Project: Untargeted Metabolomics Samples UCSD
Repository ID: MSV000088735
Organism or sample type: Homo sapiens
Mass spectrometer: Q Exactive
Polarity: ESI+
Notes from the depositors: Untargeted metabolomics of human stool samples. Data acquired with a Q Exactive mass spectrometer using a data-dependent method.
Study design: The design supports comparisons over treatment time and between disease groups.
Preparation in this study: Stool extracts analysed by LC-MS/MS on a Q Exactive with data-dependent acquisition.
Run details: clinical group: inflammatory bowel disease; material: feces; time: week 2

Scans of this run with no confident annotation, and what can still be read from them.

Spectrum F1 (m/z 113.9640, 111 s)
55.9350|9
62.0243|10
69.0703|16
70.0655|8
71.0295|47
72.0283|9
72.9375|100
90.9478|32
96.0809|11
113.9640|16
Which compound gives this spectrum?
Probably not a sample metabolite as such: iron adduct ion, FeC2H4NO+. Estimated probability 0.97.

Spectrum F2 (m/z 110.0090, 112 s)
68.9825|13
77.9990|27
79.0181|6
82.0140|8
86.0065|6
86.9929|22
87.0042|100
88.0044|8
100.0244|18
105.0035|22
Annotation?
Probably not a sample metabolite as such: magnesium adduct ion, MgC3H4NO2+. Estimated probability 0.94.

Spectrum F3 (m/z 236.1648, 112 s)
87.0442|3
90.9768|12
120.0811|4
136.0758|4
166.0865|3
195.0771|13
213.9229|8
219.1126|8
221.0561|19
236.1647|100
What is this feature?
Ion C14H22NO2+, likely [M+H]+ of C14H21NO2; structure open.

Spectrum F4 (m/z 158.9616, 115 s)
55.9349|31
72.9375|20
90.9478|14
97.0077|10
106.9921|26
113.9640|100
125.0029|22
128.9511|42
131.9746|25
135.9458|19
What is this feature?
Likely inorganic or metal-containing ion. Estimated probability 0.80.

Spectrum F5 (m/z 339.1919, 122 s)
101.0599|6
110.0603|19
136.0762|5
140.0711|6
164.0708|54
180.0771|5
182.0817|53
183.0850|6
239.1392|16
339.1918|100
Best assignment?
Best ion formula, uncertain: C17H27N2O5+. This scan alone may not settle the call. Estimated probability 0.72.
Peak formulas, by exact mass: 101.0599 = C5H9O2+; 110.0603 = C6H8NO+; 136.0762 = C8H10NO+; 140.0711 = C7H10NO2+; 164.0708 = C9H10NO2+; 182.0817 = C9H12NO3+; 239.1392 = C12H19N2O3+; 339.1918 = C17H27N2O5+ precursor

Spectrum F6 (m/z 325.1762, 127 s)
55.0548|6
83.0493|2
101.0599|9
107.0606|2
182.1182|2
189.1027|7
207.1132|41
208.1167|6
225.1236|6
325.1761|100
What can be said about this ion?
Best ion formula, uncertain: C16H25N2O5+. This scan alone may not settle the call. Estimated probability 0.85.
Peak formulas, by exact mass: 55.0548 = C4H7+; 83.0493 = C5H7O+; 101.0599 = C5H9O2+; 107.0606 = C6H7N2+; 182.1182 = C10H16NO2+; 189.1027 = C11H13N2O+; 207.1132 = C11H15N2O2+; 225.1236 = C11H17N2O3+; 325.1761 = C16H25N2O5+ precursor

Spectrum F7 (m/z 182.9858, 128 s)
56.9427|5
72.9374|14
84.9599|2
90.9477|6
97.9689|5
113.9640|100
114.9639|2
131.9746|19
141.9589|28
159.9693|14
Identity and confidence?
Likely inorganic or metal-containing ion. Estimated probability 0.80.

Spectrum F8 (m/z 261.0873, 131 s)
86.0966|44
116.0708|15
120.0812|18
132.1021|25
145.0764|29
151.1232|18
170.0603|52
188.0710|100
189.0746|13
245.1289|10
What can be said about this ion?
Tentatively O=C(O)C1Cc2c([nH]c3ccccc23)C(C(=O)O)N1 (C13H12N2O4, [M+H]+). Estimated probability 0.50.
Peak formulas, by exact mass: 120.0812 = C8H10N+; 145.0764 = C9H9N2+; 170.0603 = C11H8NO+ loss of C2H5NO3; 188.0710 = C11H10NO2+ loss of C2H3NO2
Candidates for C13H12N2O4 [M+H]+, with the chance of each: O=C(O)C1Cc2c([nH]c3ccccc23)C(C(=O)O)N1, p=0.50; O=CC(=O)NC(Cc1c[nH]c2ccccc12)C(=O)O (in silico), p=0.03; none of these, p=0.47

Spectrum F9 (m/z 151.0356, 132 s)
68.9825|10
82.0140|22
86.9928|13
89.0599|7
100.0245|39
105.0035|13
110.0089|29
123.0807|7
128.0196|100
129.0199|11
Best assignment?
Probably not a sample metabolite as such: magnesium adduct ion, MgC5H7N2O2+. Estimated probability 0.79.

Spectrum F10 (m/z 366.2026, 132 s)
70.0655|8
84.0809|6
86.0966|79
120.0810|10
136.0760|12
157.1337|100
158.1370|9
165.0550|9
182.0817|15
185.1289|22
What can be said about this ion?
[M+H]+ of C18H27N3O5; a weak lead is Ala-Ile-Tyr, CCC(C)C(NC(=O)C(C)N)C(=O)NC(Cc1ccc(O)cc1)C(=O)O or something close to it. Estimated probability 0.52.
Peak formulas, by exact mass: 70.0655 = C4H8N+; 84.0809 = C5H10N+; 86.0966 = C5H12N+; 120.0810 = C8H10N+; 136.0760 = C8H10NO+; 157.1337 = C8H17N2O+; 165.0550 = C9H9O3+; 182.0817 = C9H12NO3+; 185.1289 = C9H17N2O2+
Candidates for C18H27N3O5 [M+H]+, with the chance of each: Ile-Ala-Tyr, CCC(C)C(N)C(=O)NC(C)C(=O)NC(Cc1ccc(O)cc1)C(=O)O, p=0.17; Ala-Ile-Tyr, CCC(C)C(NC(=O)C(C)N)C(=O)NC(Cc1ccc(O)cc1)C(=O)O, p=0.10; Leu-Ala-Tyr, CC(C)CC(N)C(=O)NC(C)C(=O)NC(Cc1ccc(O)cc1)C(=O)O, p=0.06; none of these, p=0.67

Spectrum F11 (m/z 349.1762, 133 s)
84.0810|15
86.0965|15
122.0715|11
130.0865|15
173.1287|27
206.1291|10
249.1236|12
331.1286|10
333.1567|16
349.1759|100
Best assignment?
Best ion formula, uncertain: C18H25N2O5+. Estimated probability 0.68.
Peak formulas, by exact mass: 84.0810 = C5H10N+; 86.0965 = C5H12N+; 130.0865 = C6H12NO2+; 173.1287 = C8H17N2O2+; 249.1236 = C13H17N2O3+; 333.1567 = C18H23NO5+•; 349.1759 = C18H25N2O5+ precursor

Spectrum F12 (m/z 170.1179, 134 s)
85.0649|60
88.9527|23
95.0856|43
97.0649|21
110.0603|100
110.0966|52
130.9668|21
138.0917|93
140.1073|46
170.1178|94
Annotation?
Ion C9H16NO2+, likely [M+H]+ of C9H15NO2; structure open. Estimated probability 0.84.
Peak formulas, by exact mass: 85.0649 = C5H9O+ loss of C4H7NO; 95.0856 = C7H11+ loss of C2H5NO2; 97.0649 = C6H9O+ loss of C3H7NO; 110.0603 = C6H8NO+ loss of C3H8O; 110.0966 = C7H12N+ loss of C2H4O2; 138.0917 = C8H12NO+ loss of CH4O; 140.1073 = C8H14NO+ loss of CH2O; 170.1178 = C9H16NO2+ precursor

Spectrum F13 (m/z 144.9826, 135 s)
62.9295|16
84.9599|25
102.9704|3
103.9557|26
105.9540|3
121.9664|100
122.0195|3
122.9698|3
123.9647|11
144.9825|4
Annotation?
Likely inorganic or metal-containing ion. Estimated probability 0.80.

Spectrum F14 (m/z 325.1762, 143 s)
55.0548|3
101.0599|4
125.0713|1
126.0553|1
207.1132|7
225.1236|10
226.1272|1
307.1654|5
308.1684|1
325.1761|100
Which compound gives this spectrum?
Best ion formula, uncertain: C16H25N2O5+. This scan alone may not settle the call. Estimated probability 0.78.
Peak formulas, by exact mass: 55.0548 = C4H7+; 101.0599 = C5H9O2+; 125.0713 = C6H9N2O+; 126.0553 = C6H8NO2+; 207.1132 = C11H15N2O2+; 225.1236 = C11H17N2O3+; 307.1654 = C16H23N2O4+ loss of H2O; 325.1761 = C16H25N2O5+ precursor

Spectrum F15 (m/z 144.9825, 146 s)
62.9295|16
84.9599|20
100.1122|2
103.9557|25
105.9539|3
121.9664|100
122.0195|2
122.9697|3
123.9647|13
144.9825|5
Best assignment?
Likely inorganic or metal-containing ion. Estimated probability 0.80.

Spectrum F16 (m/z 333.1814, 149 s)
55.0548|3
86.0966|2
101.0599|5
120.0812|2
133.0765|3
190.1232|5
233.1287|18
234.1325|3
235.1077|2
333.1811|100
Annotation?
Ion C18H25N2O4+, likely [M+H]+ of C18H24N2O4; structure open. This scan alone may not settle the call. Estimated probability 0.73.
Peak formulas, by exact mass: 55.0548 = C4H7+; 86.0966 = C5H12N+; 101.0599 = C5H9O2+; 120.0812 = C8H10N+; 133.0765 = C8H9N2+; 190.1232 = C12H16NO+; 233.1287 = C13H17N2O2+; 235.1077 = C12H15N2O3+ loss of C6H10O; 333.1811 = C18H25N2O4+ precursor

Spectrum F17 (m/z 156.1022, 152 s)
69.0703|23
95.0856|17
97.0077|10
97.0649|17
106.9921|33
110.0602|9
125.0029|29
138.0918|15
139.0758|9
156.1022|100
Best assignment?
Ion C8H14NO2+, likely [M+H]+ of C8H13NO2; structure open. Estimated probability 0.80.
Peak formulas, by exact mass: 69.0703 = C5H9+ loss of C3H5NO2; 95.0856 = C7H11+ loss of CH3NO2; 97.0649 = C6H9O+ loss of C2H5NO; 110.0602 = C6H8NO+ loss of C2H6O; 138.0918 = C8H12NO+ loss of H2O; 139.0758 = C8H11O2+ loss of NH3; 156.1022 = C8H14NO2+ precursor

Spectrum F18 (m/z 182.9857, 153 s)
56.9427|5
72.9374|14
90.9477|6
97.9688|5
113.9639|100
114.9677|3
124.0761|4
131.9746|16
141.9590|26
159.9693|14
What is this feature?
Likely inorganic or metal-containing ion. Estimated probability 0.80.

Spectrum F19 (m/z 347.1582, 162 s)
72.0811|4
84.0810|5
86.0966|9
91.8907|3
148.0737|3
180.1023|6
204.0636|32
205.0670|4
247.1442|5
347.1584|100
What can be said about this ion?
Best ion formula, uncertain: C16H24N2NaO5+. Another ion of the same compound would help confirm this. Estimated probability 0.75.
Peak formulas, by exact mass: 72.0811 = C4H10N+; 84.0810 = C5H10N+; 86.0966 = C5H12N+; 148.0737 = C7H11NNaO+; 180.1023 = C10H14NO2+; 204.0636 = C9H11NNaO3+; 247.1442 = C14H19N2O2+; 347.1584 = C16H24N2NaO5+ precursor

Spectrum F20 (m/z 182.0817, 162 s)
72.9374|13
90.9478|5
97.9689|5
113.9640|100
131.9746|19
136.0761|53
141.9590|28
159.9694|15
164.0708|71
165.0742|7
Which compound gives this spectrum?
Best ion formula, uncertain: C9H12NO3+. Some main peaks are unassigned, so the spectrum may be mixed.

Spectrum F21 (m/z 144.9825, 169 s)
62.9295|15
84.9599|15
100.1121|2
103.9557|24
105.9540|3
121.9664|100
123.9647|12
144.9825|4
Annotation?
Likely inorganic or metal-containing ion. Estimated probability 0.80.

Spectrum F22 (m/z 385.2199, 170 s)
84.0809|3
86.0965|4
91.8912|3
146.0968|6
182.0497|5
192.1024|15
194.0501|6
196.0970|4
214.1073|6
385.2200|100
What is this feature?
Small ions: 146.0968 C10H12N+, 86.0965 C5H12N+, 84.0809 C5H10N+.

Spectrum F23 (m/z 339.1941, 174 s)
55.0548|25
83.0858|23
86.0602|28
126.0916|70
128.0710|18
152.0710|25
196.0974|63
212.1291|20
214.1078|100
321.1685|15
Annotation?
Small ions: 128.0710 C6H10NO2+, 126.0916 C7H12NO+, 86.0602 C4H8NO+, 83.0858 C6H11+, 55.0548 C4H7+.

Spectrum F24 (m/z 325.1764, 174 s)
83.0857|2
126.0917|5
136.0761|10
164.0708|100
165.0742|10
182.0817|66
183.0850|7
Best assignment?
Best ion formula, uncertain: C16H25N2O5+. Another ion of the same compound would help confirm this. Estimated probability 0.78.
Peak formulas, by exact mass: 126.0917 = C7H12NO+; 136.0761 = C8H10NO+; 164.0708 = C9H10NO2+; 182.0817 = C9H12NO3+

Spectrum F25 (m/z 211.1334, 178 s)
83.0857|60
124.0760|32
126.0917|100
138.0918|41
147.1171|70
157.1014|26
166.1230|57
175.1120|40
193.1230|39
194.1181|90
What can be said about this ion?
Composition C12H19O3+; not identified further. Estimated probability 1.00.
Peak formulas, by exact mass: 83.0857 = C6H11+; 147.1171 = C11H15+ loss of CH2O2 + H2O; 157.1014 = C12H13+ loss of 3 H2O; 175.1120 = C12H15O+ loss of 2 H2O; 193.1230 = C12H17O2+ loss of H2O

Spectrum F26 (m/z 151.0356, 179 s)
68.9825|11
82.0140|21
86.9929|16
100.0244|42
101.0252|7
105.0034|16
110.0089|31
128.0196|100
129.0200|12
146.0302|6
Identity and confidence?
Probably not a sample metabolite as such: magnesium adduct ion, MgC5H7N2O2+. Estimated probability 0.79.

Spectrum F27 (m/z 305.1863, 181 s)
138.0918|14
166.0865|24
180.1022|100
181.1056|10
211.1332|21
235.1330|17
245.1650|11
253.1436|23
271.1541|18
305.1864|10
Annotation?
Composition C17H25N2O3+; not identified further. This scan alone may not settle the call. Estimated probability 0.95.
Peak formulas, by exact mass: 138.0918 = C8H12NO+; 166.0865 = C9H12NO2+; 180.1022 = C10H14NO2+; 211.1332 = C12H19O3+ loss of C5H6N2; 235.1330 = C14H19O3+ loss of C3H6N2; 245.1650 = C15H21N2O+ loss of C2H4O2; 305.1864 = C17H25N2O3+ precursor

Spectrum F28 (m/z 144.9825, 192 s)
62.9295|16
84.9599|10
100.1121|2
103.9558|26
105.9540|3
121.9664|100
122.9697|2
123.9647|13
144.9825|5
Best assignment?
Likely inorganic or metal-containing ion. Estimated probability 0.80.

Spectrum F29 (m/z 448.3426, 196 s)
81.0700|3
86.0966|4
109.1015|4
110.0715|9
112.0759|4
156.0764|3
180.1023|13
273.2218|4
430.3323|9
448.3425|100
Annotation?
Best ion formula, uncertain: C27H46NO4+. Estimated probability 0.83.
Peak formulas, by exact mass: 81.0700 = C6H9+; 86.0966 = C5H12N+; 109.1015 = C8H13+; 112.0759 = C6H10NO+; 180.1023 = C10H14NO2+; 273.2218 = C19H29O+; 430.3323 = C27H44NO3+ loss of H2O; 448.3425 = C27H46NO4+ precursor

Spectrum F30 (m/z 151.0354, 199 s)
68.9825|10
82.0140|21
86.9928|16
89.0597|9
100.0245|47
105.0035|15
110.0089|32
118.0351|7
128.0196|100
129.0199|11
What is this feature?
Probably not a sample metabolite as such: magnesium adduct ion, MgC5H7N2O2+. Estimated probability 0.79.

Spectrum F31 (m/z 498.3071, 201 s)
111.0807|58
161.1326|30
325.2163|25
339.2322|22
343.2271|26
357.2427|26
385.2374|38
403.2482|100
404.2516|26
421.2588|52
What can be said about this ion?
Ion C26H44NO8+, likely [M+NH4]+ of C26H40O8; structure open. Estimated probability 0.72.
Peak formulas, by exact mass: 111.0807 = C7H11O+; 161.1326 = C12H17+; 339.2322 = C23H31O2+; 357.2427 = C23H33O3+; 385.2374 = C24H33O4+; 403.2482 = C24H35O5+ loss of C2H9NO3; 421.2588 = C24H37O6+ loss of C2H7NO2

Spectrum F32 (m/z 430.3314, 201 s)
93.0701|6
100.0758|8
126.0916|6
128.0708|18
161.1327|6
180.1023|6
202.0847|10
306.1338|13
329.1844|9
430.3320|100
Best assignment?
Best ion formula, uncertain: C27H44NO3+. Estimated probability 0.57.
Peak formulas, by exact mass: 93.0701 = C7H9+; 100.0758 = C5H10NO+; 126.0916 = C7H12NO+; 128.0708 = C6H10NO2+; 161.1327 = C12H17+; 180.1023 = C10H14NO2+; 430.3320 = C27H44NO3+ precursor

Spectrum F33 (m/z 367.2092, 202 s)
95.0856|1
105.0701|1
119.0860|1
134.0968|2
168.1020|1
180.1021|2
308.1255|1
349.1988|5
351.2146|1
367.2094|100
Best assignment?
Best ion formula, uncertain: C18H32NaO6+. This scan alone may not settle the call. Estimated probability 0.73.
Peak formulas, by exact mass: 95.0856 = C7H11+; 105.0701 = C8H9+; 119.0860 = C9H11+; 349.1988 = C18H30NaO5+ loss of H2O; 367.2094 = C18H32NaO6+ precursor

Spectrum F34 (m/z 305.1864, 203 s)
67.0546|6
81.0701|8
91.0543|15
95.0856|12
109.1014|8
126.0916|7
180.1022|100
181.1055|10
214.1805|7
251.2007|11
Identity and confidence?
Ion C17H25N2O3+, likely [M+H]+ of C17H24N2O3; structure open. This scan alone may not settle the call. Estimated probability 0.71.
Peak formulas, by exact mass: 67.0546 = C5H7+; 81.0701 = C6H9+; 91.0543 = C7H7+; 95.0856 = C7H11+; 109.1014 = C8H13+; 126.0916 = C7H12NO+; 180.1022 = C10H14NO2+
